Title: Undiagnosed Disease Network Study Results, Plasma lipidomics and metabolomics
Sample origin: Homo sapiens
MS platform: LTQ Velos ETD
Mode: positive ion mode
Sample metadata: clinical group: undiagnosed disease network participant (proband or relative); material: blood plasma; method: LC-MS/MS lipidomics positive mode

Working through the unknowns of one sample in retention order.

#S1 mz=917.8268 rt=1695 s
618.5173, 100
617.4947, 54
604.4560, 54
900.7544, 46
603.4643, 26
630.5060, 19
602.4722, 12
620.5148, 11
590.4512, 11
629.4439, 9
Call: Best ion formula, uncertain: C57H109N2O6+. This ion alone may not settle the call. Much of the strong signal is not assigned to this ion.

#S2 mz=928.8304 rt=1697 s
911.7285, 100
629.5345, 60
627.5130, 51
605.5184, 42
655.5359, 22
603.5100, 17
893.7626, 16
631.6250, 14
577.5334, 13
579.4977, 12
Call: Ion formula C59H110NO6+; adduct and structure open. Much of the strong signal is not assigned to this ion.

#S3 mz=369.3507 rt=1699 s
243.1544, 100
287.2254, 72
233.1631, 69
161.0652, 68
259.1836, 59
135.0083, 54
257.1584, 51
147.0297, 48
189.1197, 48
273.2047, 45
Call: Best ion formula, uncertain: C27H45+. This scan alone may not settle the call. Much of the strong signal is not assigned to this ion.

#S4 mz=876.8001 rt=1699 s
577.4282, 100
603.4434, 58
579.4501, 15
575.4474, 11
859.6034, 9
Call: Ion formula C55H106NO6+; adduct and structure open. This scan alone may not settle the call. Much of the strong signal is not assigned to this ion.

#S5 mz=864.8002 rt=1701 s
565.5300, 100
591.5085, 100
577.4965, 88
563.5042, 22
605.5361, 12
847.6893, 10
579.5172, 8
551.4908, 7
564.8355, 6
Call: Best ion formula, uncertain: C54H106NO6+. Much of the strong signal is not assigned to this ion.

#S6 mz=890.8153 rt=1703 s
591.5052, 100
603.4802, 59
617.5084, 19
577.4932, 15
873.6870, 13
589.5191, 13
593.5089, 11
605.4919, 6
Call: Ion formula C56H108NO6+; adduct and structure open. This scan alone may not settle the call. Much of the strong signal is not assigned to this ion.

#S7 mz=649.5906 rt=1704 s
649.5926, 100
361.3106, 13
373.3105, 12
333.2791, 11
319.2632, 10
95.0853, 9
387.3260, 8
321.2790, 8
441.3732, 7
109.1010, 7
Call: Best ion formula, uncertain: C45H77O2+.
Peaks:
- 649.5926 C45H77O2+ (precursor)
- 441.3732 C30H49O2+
- 387.3260 C26H43O2+
- 373.3105 C25H41O2+
- 361.3106 C24H41O2+
- 333.2791 C22H37O2+
- 321.2790 C21H37O2+
- 319.2632 C21H35O2+
- 109.1010 C8H13+
- 95.0853 C7H11+

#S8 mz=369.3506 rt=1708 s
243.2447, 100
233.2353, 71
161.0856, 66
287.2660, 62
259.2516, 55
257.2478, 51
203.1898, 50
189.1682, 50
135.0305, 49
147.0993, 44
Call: Ion formula C27H45+; adduct and structure open. This scan alone may not settle the call. Much of the strong signal is not assigned to this ion.

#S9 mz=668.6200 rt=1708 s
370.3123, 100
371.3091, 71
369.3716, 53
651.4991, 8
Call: Best ion formula, uncertain: C41H82NO5+. This scan alone may not settle the call. Much of the strong signal is not assigned to this ion.

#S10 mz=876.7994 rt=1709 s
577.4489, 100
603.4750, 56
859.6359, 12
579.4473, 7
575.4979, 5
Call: Ion formula C55H106NO6+; adduct and structure open. This scan alone may not settle the call. Much of the strong signal is not assigned to this ion.

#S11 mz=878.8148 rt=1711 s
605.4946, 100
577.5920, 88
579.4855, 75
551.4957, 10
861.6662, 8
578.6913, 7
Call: Best ion formula, uncertain: C55H108NO6+.
Peaks:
- 579.4855 C35H65NO5+•
- 577.5920 C39H77O2+

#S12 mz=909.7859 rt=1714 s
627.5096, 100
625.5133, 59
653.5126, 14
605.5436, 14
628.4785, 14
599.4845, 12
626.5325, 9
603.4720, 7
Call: Ion formula C57H106NaO6+; adduct and structure open. This scan alone may not settle the call.

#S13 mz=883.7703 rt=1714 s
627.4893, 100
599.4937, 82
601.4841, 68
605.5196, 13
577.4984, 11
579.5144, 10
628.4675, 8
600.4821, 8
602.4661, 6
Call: Best ion formula, uncertain: C55H104NaO6+. This scan alone may not settle the call.

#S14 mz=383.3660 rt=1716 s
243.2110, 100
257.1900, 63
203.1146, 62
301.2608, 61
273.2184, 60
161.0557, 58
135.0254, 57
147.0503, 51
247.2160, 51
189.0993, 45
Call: Ion formula C28H47+; adduct and structure open. This scan alone may not settle the call. Much of the strong signal is not assigned to this ion.

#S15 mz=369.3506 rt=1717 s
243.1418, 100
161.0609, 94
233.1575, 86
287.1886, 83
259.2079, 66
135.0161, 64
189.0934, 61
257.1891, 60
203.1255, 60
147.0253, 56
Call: Ion formula C27H45+; adduct and structure open. This scan alone may not settle the call. Much of the strong signal is not assigned to this ion.
